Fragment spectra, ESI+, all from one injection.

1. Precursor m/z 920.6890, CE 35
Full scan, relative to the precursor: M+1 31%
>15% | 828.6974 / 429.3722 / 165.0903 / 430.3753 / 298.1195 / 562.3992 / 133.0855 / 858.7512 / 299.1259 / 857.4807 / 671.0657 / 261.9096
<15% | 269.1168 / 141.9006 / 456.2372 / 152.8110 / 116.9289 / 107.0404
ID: Ion formula probably C59H95KNO4+. This ion alone may not settle the call. Observed at 11.7 min.

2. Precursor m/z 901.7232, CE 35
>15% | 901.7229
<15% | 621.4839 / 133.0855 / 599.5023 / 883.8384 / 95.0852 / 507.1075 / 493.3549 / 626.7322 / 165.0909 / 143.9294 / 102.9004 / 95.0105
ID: Ion formula probably C57H98NaO6+. The spectrum may be mixed. Observed at 11.6 min.
Assigned peaks: 95.0105 = C3H4NaO2+; 95.0852 = C7H11+; 165.0909 = C10H13O2+; 599.5023 = C39H67O4+; 901.7229 = C57H98NaO6+ precursor

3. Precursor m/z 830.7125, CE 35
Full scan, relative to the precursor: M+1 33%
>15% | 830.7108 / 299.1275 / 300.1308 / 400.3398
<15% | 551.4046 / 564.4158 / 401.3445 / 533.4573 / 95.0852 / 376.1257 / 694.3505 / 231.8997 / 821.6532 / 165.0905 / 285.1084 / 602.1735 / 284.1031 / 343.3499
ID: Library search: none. Formula: undetermined. Low-mass fragments fit 95.0852 C7H11+. Observed at 11.3 min.

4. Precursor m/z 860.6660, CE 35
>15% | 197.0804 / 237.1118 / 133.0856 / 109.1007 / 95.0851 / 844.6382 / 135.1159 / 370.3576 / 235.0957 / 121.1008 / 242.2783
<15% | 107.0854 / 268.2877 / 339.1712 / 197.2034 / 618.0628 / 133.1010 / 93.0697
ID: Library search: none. Formula: undetermined. Low-mass fragments fit 135.1159 C10H15+, 121.1008 C9H13+, 109.1007 C8H13+, 107.0854 C8H11+, 95.0851 C7H11+, 93.0697 C7H9+. Observed at 11.3 min.

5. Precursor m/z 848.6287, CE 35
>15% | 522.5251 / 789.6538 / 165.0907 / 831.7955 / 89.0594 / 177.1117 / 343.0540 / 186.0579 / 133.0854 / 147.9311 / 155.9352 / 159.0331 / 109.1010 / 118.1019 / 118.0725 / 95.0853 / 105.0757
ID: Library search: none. Formula: undetermined. Low-mass fragments fit 165.0907 C10H13O2+, 109.1010 C8H13+, 95.0853 C7H11+, 89.0594 C4H9O2+. Observed at 11.6 min.

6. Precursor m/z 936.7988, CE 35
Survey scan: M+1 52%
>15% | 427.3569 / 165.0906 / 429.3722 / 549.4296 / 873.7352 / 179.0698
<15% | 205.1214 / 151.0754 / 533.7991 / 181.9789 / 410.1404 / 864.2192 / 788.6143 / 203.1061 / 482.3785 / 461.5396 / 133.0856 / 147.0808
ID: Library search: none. Formula: undetermined. Low-mass fragments fit 165.0906 C10H13O2+, 151.0754 C9H11O2+. Observed at 11.6 min.

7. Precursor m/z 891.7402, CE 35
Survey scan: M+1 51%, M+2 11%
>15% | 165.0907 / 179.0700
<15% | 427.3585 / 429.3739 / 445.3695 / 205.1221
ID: Ion formula probably C56H100NaO6+. This ion alone may not settle the call. Observed at 11.6 min.
Assigned peaks: 165.0907 = C10H13O2+; 179.0700 = C10H11O3+

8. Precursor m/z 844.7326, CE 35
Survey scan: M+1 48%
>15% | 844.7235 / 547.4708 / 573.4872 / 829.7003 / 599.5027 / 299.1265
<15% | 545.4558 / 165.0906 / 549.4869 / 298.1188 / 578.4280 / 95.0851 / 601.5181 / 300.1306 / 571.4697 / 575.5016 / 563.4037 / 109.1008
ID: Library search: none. Formula: undetermined. Low-mass fragments fit 165.0906 C10H13O2+, 109.1008 C8H13+, 95.0851 C7H11+. Observed at 11.6 min.

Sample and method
Organism or sample type: Homo sapiens
Mass spectrometer: Obitrap ID-X Tribrid
Decomposition stage: Skeletonised
Method: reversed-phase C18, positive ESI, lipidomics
Clinical group: deceased body donor
Time: 219 days post-mortem
Material: tibial bone
Dataset: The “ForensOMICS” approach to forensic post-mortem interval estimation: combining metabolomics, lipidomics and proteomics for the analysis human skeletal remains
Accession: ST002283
